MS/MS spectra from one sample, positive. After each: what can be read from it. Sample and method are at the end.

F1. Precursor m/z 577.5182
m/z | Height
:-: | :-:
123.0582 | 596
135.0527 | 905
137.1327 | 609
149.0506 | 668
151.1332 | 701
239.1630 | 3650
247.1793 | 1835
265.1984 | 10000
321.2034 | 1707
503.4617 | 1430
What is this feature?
The ion is C37H69O4+. This scan alone may not settle the call. RT 1009 s.

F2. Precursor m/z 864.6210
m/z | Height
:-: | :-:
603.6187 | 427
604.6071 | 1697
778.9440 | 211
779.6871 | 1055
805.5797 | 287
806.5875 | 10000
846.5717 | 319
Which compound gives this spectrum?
Tentative composition C46H90NO11S+. This scan alone may not settle the call. RT 1041 s.

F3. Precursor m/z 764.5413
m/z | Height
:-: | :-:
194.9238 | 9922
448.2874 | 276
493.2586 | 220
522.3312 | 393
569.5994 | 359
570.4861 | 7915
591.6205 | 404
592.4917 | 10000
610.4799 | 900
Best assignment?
Tentative composition C40H79NO10P+. This scan alone may not settle the call. RT 970 s.
Peak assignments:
570.4861 = C37H64NO3+ (C3H15O7P lost)
592.4917 = C36H66NO5+ (C4H13O5P lost)

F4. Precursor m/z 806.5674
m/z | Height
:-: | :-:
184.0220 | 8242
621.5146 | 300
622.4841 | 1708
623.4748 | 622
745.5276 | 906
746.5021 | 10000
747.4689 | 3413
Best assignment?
Tentative composition C46H81NO8P+. This scan alone may not settle the call. Some main peaks are unassigned, so the spectrum may be mixed. RT 1074 s.

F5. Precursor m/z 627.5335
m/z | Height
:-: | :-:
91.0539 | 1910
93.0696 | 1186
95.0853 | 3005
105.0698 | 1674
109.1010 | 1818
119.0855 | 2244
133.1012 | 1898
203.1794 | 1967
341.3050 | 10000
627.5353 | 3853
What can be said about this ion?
Tentative composition C41H71O4+. RT 1028 s.
Peak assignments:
91.0539 = C7H7+
93.0696 = C7H9+
95.0853 = C7H11+
105.0698 = C8H9+
109.1010 = C8H13+
119.0855 = C9H11+
133.1012 = C10H13+
203.1794 = C15H23+
341.3050 = C21H41O3+
627.5353 = C41H71O4+ (precursor)

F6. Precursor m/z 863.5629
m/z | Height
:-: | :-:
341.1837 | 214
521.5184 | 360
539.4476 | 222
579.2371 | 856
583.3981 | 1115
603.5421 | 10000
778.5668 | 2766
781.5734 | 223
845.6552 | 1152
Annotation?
Tentative composition C45H84O13P+. RT 1044 s.

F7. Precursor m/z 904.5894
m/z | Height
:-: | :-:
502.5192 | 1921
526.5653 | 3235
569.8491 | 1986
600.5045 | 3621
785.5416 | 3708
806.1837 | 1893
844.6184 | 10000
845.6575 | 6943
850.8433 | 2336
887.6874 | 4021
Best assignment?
Tentative composition C47H87NO13P+. RT 1039 s.

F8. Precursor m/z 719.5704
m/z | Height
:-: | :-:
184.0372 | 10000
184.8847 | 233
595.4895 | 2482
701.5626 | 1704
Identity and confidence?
Probably SM 34:1;O3, C39H79N2O7P, as [M+H]+. This scan alone may not settle the call. RT 1057 s.
Peak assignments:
184.0372 = C4H11NO5P+

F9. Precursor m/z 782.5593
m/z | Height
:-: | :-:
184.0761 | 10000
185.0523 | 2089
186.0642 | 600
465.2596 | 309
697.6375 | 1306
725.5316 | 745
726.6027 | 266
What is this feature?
Tentative composition C44H79NO8P+. The selected precursor is its M+2 isotope peak. RT 975 s.

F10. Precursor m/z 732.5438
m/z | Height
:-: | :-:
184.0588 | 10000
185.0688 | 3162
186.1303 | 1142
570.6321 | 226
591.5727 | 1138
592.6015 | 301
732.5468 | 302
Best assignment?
Tentative composition C40H77NO8P+. The selected precursor is its M+2 isotope peak. RT 1025 s.

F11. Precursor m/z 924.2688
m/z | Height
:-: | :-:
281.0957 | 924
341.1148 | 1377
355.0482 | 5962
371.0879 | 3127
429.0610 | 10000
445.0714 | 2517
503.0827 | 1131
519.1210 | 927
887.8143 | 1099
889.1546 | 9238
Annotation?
Reads as siloxane background ion. This scan alone may not settle the call. RT 1053 s.

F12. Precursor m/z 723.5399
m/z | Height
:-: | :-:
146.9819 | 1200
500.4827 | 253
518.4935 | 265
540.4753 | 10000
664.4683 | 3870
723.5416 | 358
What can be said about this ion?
Tentatively the lipid SM 34:2;O2 (C39H77N2O6P, [M+Na]+). RT 982 s.
Peak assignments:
146.9819 = C2H5NaO4P+
664.4683 = C36H68NNaO6P+ (C3H9N lost)
723.5416 = C39H77N2NaO6P+ (precursor)

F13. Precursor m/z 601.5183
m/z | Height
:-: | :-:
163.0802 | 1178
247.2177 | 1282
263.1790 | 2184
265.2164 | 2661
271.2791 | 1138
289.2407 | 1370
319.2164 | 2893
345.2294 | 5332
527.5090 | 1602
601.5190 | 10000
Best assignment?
The ion is C39H69O4+. This scan alone may not settle the call. Some main peaks are unassigned, so the spectrum may be mixed. RT 962 s.

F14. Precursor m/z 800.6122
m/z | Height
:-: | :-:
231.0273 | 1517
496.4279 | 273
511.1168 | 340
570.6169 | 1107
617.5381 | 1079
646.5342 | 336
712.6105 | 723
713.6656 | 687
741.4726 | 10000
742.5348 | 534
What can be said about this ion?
Tentative composition C45H87NO8P+. This scan alone may not settle the call. Some main peaks are unassigned, so the spectrum may be mixed. RT 969 s.

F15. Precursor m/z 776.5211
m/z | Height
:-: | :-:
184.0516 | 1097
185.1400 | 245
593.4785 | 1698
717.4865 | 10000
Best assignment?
Probably PC 36:7, C44H74NO8P, as [M+H]+. This scan alone may not settle the call. RT 1001 s.
Peak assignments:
717.4865 = C42H70O7P+ (C2H5NO lost)

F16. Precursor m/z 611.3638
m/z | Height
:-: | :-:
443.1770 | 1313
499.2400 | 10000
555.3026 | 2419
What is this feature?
Tentative composition C40H52O3P+. RT 995 s.
Peak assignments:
443.1770 = C28H28O3P+ (C12H24 lost)
499.2400 = C32H36O3P+ (C8H16 lost)
555.3026 = C36H44O3P+ (C4H8 lost)
Possible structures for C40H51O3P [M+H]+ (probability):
0.10 CC(C)(C)c1ccc(OP(Oc2ccc(-c3ccccc3)cc2)Oc2ccc(C(C)(C)C)cc2C(C)(C)C)c(C(C)(C)C)c1 (in silico)
0.90 none of these

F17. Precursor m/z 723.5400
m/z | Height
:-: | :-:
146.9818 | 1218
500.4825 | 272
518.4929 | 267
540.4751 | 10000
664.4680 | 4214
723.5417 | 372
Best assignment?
Tentatively the lipid SM 34:2;O2 (C39H77N2O6P, [M+Na]+). RT 1008 s.
Peak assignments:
146.9818 = C2H5NaO4P+
664.4680 = C36H68NNaO6P+ (C3H9N lost)
723.5417 = C39H77N2NaO6P+ (precursor)

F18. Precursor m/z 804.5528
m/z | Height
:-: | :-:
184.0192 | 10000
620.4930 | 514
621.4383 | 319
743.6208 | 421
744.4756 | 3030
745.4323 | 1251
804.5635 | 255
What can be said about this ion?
Tentative composition C46H79NO8P+. This scan alone may not settle the call. Some main peaks are unassigned, so the spectrum may be mixed. RT 996 s.

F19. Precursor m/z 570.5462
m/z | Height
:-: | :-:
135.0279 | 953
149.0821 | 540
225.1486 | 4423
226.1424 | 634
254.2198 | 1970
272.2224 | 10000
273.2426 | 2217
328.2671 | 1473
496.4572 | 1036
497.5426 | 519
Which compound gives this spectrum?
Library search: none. Tentative formulas, best first: C35H72NO4+ 0.43. Small ions: 149.0821 C7H9N4+. RT 974 s.

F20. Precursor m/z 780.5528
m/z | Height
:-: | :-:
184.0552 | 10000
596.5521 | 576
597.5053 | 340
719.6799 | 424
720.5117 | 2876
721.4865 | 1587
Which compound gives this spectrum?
Tentative composition C44H79NO8P+. Some main peaks are unassigned, so the spectrum may be mixed. RT 1064 s.

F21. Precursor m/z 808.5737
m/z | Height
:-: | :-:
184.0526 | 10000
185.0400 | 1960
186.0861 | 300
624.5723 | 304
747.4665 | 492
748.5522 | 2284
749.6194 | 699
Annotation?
Tentative composition C46H81NO8P+. The selected precursor is its M+2 isotope peak. RT 1063 s.

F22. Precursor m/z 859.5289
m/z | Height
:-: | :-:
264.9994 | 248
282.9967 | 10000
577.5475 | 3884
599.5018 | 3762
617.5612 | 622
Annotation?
Ion C43H81NaO13P+, likely [M+Na]+ of C43H81O13P; structure open. This scan alone may not settle the call. RT 1013 s.

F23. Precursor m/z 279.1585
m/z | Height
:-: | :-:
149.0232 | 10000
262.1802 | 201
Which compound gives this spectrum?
Ion C16H23O4+, likely [M+H]+ of C16H22O4; structure open. RT 961 s.
Peak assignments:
149.0232 = C8H5O3+ (C8H18O lost)
Possible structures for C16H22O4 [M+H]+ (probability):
0.29 Dibutyl phthalate, CCCCOC(=O)c1ccccc1C(=O)OCCCC
0.08 Diisobutyl phthalate, CC(C)COC(=O)c1ccccc1C(=O)OCC(C)C
0.06 Octyl hydrogen phthalate, CCCCCCCCOC(=O)c1ccccc1C(=O)O
0.05 MEHP, CCCCC(CC)COC(=O)c1ccccc1C(=O)O
0.52 none of these

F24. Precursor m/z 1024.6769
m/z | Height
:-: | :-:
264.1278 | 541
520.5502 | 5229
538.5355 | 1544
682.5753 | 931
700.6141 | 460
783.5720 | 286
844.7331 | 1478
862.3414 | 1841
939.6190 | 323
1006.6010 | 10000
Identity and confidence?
Tentative composition C52H98NO18+. This scan alone may not settle the call. Some main peaks are unassigned, so the spectrum may be mixed. RT 1071 s.

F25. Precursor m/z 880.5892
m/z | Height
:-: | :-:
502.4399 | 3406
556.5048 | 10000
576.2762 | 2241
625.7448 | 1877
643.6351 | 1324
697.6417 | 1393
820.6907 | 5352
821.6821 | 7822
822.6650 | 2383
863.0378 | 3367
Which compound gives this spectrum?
Tentative composition C45H87NO13P+. Some main peaks are unassigned, so the spectrum may be mixed. RT 1043 s.

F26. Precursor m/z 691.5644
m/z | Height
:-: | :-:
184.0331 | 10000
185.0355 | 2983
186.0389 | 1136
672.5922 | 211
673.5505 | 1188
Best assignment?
Reads as inorganic or metal-containing ion. This scan alone may not settle the call. RT 1034 s.

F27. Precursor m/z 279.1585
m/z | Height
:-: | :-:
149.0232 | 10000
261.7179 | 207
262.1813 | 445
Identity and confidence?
Ion C16H23O4+, likely [M+H]+ of C16H22O4; structure open. This scan alone may not settle the call. RT 999 s.
Peak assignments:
149.0232 = C8H5O3+ (C8H18O lost)
Possible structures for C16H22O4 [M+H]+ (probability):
0.25 Diisobutyl phthalate, CC(C)COC(=O)c1ccccc1C(=O)OCC(C)C
0.08 Dibutyl phthalate, CCCCOC(=O)c1ccccc1C(=O)OCCCC
0.06 Octyl hydrogen phthalate, CCCCCCCCOC(=O)c1ccccc1C(=O)O
0.61 none of these

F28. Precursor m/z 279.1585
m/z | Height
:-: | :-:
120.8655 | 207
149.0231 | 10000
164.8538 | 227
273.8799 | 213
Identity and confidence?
Ion C16H23O4+, likely [M+H]+ of C16H22O4; structure open. Class: Benzene and substituted derivatives. RT 1021 s.
Peak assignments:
149.0231 = C8H5O3+ (C8H18O lost)
Possible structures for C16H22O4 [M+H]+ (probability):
0.19 Diisobutyl phthalate, CC(C)COC(=O)c1ccccc1C(=O)OCC(C)C
0.07 Dibutyl phthalate, CCCCOC(=O)c1ccccc1C(=O)OCCCC
0.05 Octyl hydrogen phthalate, CCCCCCCCOC(=O)c1ccccc1C(=O)O
0.69 none of these

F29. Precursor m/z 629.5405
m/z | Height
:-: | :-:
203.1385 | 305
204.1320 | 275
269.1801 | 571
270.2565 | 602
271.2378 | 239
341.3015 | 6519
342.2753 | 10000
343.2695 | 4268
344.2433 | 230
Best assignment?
Tentative composition C41H71O4+. The selected precursor is its M+2 isotope peak. RT 1034 s.

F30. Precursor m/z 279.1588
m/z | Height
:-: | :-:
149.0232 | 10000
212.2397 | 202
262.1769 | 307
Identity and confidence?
Ion C16H23O4+, likely [M+H]+ of C16H22O4; structure open. RT 1072 s.
Peak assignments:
149.0232 = C8H5O3+ (C8H18O lost)
Possible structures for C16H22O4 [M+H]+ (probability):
0.29 Diisobutyl phthalate, CC(C)COC(=O)c1ccccc1C(=O)OCC(C)C
0.08 Dibutyl phthalate, CCCCOC(=O)c1ccccc1C(=O)OCCCC
0.06 Octyl hydrogen phthalate, CCCCCCCCOC(=O)c1ccccc1C(=O)O
0.57 none of these

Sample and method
Acquired on: LTQ Velos ETD
Study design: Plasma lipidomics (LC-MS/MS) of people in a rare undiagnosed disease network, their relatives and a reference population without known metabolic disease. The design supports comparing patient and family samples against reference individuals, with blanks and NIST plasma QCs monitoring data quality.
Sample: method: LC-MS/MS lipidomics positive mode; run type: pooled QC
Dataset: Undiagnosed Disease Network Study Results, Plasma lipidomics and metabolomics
